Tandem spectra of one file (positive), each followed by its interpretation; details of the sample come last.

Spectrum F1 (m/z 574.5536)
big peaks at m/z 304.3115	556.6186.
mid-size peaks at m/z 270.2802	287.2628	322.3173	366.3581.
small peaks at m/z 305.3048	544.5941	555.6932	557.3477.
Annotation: Composition C38H72NO2+; not identified further. A better scan would help confirm this. Some main peaks are unassigned, so the spectrum may be mixed. RT 1376 s.

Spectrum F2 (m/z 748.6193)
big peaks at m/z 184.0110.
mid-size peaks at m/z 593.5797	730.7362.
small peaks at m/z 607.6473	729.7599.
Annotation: Tentative composition C42H87NO7P+. A better scan would help confirm this. Some main peaks are unassigned, so the spectrum may be mixed. RT 1357 s.

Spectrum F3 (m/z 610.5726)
big peaks at m/z 592.5645 [C38H74NO3+ (H2O lost)]	610.5746 [C38H76NO4+ (precursor)].
mid-size peaks at m/z 264.2676 [C18H34N+]	265.2517 [C18H33O+]	272.2576 [C16H34NO2+]	282.2783 [C18H36NO+]	300.2886 [C18H38NO2+]	320.3302 [C22H42N+]	338.3408 [C22H44NO+]	574.5544 [C38H72NO2+ (2 H2O lost)].
small peaks at m/z 121.1008	135.1164	252.2679 [C17H34N+]	254.2471	258.2417 [C15H32NO2+]	328.3202	334.3456 [C23H44N+]	352.3562 [C23H46NO+].
Annotation: Tentative composition C38H76NO4+. Estimated probability 0.78. RT 1372 s.

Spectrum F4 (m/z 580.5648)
big peaks at m/z 562.5543 [C37H72NO2+ (H2O lost)].
mid-size peaks at m/z 256.2629 [C16H34NO+]	306.3145 [C21H40N+]	324.3253 [C21H42NO+]	580.5626 [C37H74NO3+ (precursor)].
small peaks at m/z 95.0850	109.1007	338.3408	342.3357 [C21H44NO2+]	544.5442 [C37H70NO+ (2 H2O lost)].
Annotation: A weak lead: Cer 37:1;O2, C37H73NO3, [M+H]+. Estimated probability 0.54. RT 1359 s.

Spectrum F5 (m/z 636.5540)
big peaks at m/z 618.5801.
mid-size peaks at m/z 95.0851 [C7H11+]	109.1007 [C8H13+]	262.2523 [C18H32N+]	264.2679 [C18H34N+]	265.2524 [C18H33O+]	280.2621 [C18H34NO+]	282.2784 [C18H36NO+]	298.2733 [C18H36NO2+]	300.2893 [C18H38NO2+]	306.3150 [C21H40N+]	310.3090 [C20H40NO+]	324.3251 [C21H42NO+]	337.2738 [C21H37O3+]	339.2876 [C21H39O3+]	600.5714	604.5649.
small peaks at m/z 292.2988 [C20H38N+].
Annotation: Composition C39H74NO5+; not identified further. Class: Glycerolipids. Estimated probability 0.99. RT 1366 s.

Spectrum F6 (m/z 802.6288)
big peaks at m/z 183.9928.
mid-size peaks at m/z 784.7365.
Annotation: Tentative composition C45H89NO8P+. A better scan would help confirm this. RT 1361 s.

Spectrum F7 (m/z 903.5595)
big peaks at m/z 537.2485 [C32H33N4O4+]	538.2563 [C34H36NO5+]	565.2435 [C33H33N4O5+]	607.2543 [C35H35N4O6+]	625.2645 [C35H37N4O7+].
mid-size peaks at m/z 503.2433	521.2538	581.2750 [C34H37N4O5+]	606.2465 [C37H36NO7+]	816.5532 [C54H74NO5+ (CHN3O2 lost)]	885.5507 [C55H73N4O6+ (H2O lost)]	903.5602 [C55H75N4O7+ (precursor)].
small peaks at m/z 520.2465	547.2318 [C33H31N4O4+]	566.2510 [C35H36NO6+]	579.2584	624.2562	799.5518 [C52H71N4O3+ (C3H4O4 lost)].
Annotation: [M+H]+ of C55H74N4O7; a weak lead is C=Cc1c(C)c2cc3nc(c4c5nc(cc6[nH]c(cc1[nH]2)c(C)c6CC)C(C)=C5C(=O)OC4(O)C(=O)OC)C(CCC(=O)OCC=C(C)CCCC(C)CCCC(C)CCCC(C)C)C3C or something close to it. Class: Tetrapyrroles and derivatives. Estimated probability 0.63. RT 1372 s.
Chance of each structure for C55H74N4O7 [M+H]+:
  C=Cc1c(C)c2cc3nc(c4c5nc(cc6[nH]c(cc1[nH]2)c(C)c6CC)C(C)=C5C(=O)OC4(O)C(=O)OC)C(CCC(=O)OCC=C(C)CCCC(C)CCCC(C)CCCC(C)C)C3C, p=63%
  not listed, p=37%

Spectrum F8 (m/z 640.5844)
big peaks at m/z 262.2522 [C18H32N+]	280.2625 [C18H34NO+]	298.2732 [C18H36NO2+]	604.5645 [C39H74NO3+ (2 H2O lost)]	622.5755 [C39H76NO4+ (H2O lost)].
mid-size peaks at m/z 245.2258 [C18H29+]	250.2523 [C17H32N+]	263.2362 [C18H31O+]	296.3303 [C20H42N+]	316.2838 [C18H38NO3+]	342.3358 [C21H44NO2+]	496.5078 [C32H66NO2+ (C7H12O3 lost)].
small peaks at m/z 95.0850 [C7H11+]	109.1007 [C8H13+]	133.1008 [C10H13+]	510.5235 [C33H68NO2+ (C6H10O3 lost)]	566.5843 [C37H76NO2+ (C2H2O3 lost)]	580.6025.
Annotation: A weak lead: Cer 39:1;O4, C39H77NO5, [M+H]+. Estimated probability 0.59. RT 1368 s.

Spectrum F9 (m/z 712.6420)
big peaks at m/z 488.4299 [C28H58NO5+]	712.6429 [C43H86NO6+ (precursor)].
small peaks at m/z 162.1120	460.3987 [C26H54NO5+]	461.4016	474.4144 [C27H56NO5+]	489.4325.
Annotation: Tentative composition C43H86NO6+. RT 1374 s.

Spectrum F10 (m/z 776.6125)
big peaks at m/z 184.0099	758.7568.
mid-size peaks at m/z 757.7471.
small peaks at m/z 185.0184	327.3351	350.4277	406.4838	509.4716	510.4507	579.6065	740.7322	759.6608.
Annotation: Tentative composition C43H87NO8P+. A better scan would help confirm this. RT 1367 s.

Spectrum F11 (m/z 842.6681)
big peaks at m/z 680.6512 [C43H86NO4+ (C5H6O6 lost)].
mid-size peaks at m/z 602.5339 [C35H72NO6+]	824.7358.
small peaks at m/z 574.4807	620.5435	662.7743	798.8412	806.7580	825.6952.
Annotation: Ion C48H92NO10+, likely [M+H]+ of C48H91NO10; structure open. A better scan would help confirm this. Estimated probability 0.75. RT 1346 s.

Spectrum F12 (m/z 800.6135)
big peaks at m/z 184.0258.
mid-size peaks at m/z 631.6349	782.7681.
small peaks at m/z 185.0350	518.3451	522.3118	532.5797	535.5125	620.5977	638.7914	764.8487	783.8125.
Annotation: Tentative composition C45H87NO8P+. A better scan would help confirm this. RT 1354 s.

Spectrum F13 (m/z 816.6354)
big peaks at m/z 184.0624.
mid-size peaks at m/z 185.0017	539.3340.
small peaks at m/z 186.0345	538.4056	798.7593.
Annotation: Tentative composition C46H89NO8P+. What was isolated is the M+2 isotope of that ion. RT 1372 s.

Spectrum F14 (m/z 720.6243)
big peaks at m/z 184.0729 [C5H15NO4P+]	720.6241 [C41H87NO6P+ (precursor)].
mid-size peaks at m/z 104.1065 [C5H14NO+].
small peaks at m/z 115.0861	124.9994	164.0925	166.0623.
Annotation: A weak lead: LPC O-33:0, C41H86NO6P, [M+H]+. Estimated probability 0.81. RT 1356 s.

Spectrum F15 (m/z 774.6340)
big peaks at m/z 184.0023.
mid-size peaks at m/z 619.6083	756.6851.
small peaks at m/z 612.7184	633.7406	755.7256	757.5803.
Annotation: Tentative composition C44H89NO7P+. A better scan would help confirm this. RT 1378 s.

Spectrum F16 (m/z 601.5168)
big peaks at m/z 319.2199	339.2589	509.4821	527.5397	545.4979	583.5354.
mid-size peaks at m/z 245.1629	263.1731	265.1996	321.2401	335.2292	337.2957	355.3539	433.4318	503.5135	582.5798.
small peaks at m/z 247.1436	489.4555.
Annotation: Tentative composition C39H69O4+. A better scan would help confirm this. Some main peaks are unassigned, so the spectrum may be mixed. RT 1369 s.

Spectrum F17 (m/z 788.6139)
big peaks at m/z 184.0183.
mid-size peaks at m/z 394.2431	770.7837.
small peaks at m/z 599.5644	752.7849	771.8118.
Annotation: Tentative composition C44H87NO8P+. Some main peaks are unassigned, so the spectrum may be mixed. RT 1357 s.

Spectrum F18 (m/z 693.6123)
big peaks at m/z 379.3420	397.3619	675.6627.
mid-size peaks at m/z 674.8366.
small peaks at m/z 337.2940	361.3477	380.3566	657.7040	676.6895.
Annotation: Composition C42H81N2O5+; not identified further. A better scan would help confirm this. RT 1355 s.

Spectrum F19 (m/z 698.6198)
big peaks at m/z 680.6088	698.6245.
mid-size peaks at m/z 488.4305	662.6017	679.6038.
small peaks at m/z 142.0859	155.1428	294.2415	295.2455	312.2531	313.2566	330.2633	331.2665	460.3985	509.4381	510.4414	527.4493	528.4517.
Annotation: Likely inorganic or metal-containing ion. A better scan would help confirm this. Estimated probability 0.78. RT 1361 s.

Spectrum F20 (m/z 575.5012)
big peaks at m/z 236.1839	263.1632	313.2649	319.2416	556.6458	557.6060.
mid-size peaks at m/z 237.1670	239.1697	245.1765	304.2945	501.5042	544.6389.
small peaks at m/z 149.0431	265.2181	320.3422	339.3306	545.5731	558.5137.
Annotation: Composition C37H67O4+; not identified further. A better scan would help confirm this. Some main peaks are unassigned, so the spectrum may be mixed. RT 1363 s.

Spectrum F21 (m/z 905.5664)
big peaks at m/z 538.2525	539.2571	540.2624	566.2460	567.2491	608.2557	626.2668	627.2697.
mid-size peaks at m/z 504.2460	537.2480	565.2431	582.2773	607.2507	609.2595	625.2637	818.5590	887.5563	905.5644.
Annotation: [M+H]+ of C55H74N4O7; a weak lead is C=Cc1c(C)c2cc3nc(c4c5nc(cc6[nH]c(cc1[nH]2)c(C)c6CC)C(C)=C5C(=O)OC4(O)C(=O)OC)C(CCC(=O)OCC=C(C)CCCC(C)CCCC(C)CCCC(C)C)C3C or something close to it. What was isolated is the M+2 isotope of that ion. Estimated probability 0.56. RT 1365 s.

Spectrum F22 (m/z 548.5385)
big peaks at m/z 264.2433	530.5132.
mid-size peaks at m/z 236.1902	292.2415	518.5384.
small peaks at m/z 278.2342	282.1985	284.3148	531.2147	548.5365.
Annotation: Tentative composition C36H70NO2+. A better scan would help confirm this. Some main peaks are unassigned, so the spectrum may be mixed. RT 1367 s.

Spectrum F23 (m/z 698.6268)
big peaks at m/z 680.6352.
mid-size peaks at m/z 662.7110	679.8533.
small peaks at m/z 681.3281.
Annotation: Composition C42H84NO6+; not identified further. A better scan would help confirm this. Some main peaks are unassigned, so the spectrum may be mixed. RT 1370 s.

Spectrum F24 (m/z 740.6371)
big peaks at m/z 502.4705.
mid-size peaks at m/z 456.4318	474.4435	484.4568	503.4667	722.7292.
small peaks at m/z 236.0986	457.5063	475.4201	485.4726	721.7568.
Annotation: Composition C44H86NO7+; not identified further. A better scan would help confirm this. RT 1374 s.

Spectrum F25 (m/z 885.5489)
big peaks at m/z 607.3157 [C38H43N2O5+].
mid-size peaks at m/z 825.6483	826.6219	857.6412	867.7928.
small peaks at m/z 547.2970 [C41H39O+]	575.2761	853.5114.
Annotation: [M+H]+ of C55H72N4O6; a weak lead is Pheophytin-b, C=Cc1c(C)c2cc3nc(c4c5[nH]c(cc6nc(cc1[nH]2)C(C=O)=C6CC)c(C)c5C(=O)C4C(=O)OC)C(CCC(=O)OCC=C(C)CCCC(C)CCCC(C)CCCC(C)C)C3C or something close to it. Class: Tetrapyrroles and derivatives. A better scan would help confirm this. Estimated probability 0.61. RT 1352 s.
Chance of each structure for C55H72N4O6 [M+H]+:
  Pheophytin-b, C=Cc1c(C)c2cc3nc(c4c5[nH]c(cc6nc(cc1[nH]2)C(C=O)=C6CC)c(C)c5C(=O)C4C(=O)OC)C(CCC(=O)OCC=C(C)CCCC(C)CCCC(C)CCCC(C)C)C3C, p=61%
  not listed, p=39%

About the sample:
Source given for the study: soil microbial community
Mass spectrometer: LTQ Orbitrap Velos Pro
Study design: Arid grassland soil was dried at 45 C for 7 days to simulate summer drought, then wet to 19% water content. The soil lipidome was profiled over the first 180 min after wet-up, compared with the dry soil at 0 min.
Preparation in this study: Soil extracted with MPLEx (chloroform/methanol/water); lipid layer analysed by reversed-phase LC-MS/MS (CSH C18, 34 min gradient) on an LTQ Orbitrap Velos Pro, positive mode, HCD and CID.
Material: arid grassland soil
Time: 20 min after wet-up
Treatment: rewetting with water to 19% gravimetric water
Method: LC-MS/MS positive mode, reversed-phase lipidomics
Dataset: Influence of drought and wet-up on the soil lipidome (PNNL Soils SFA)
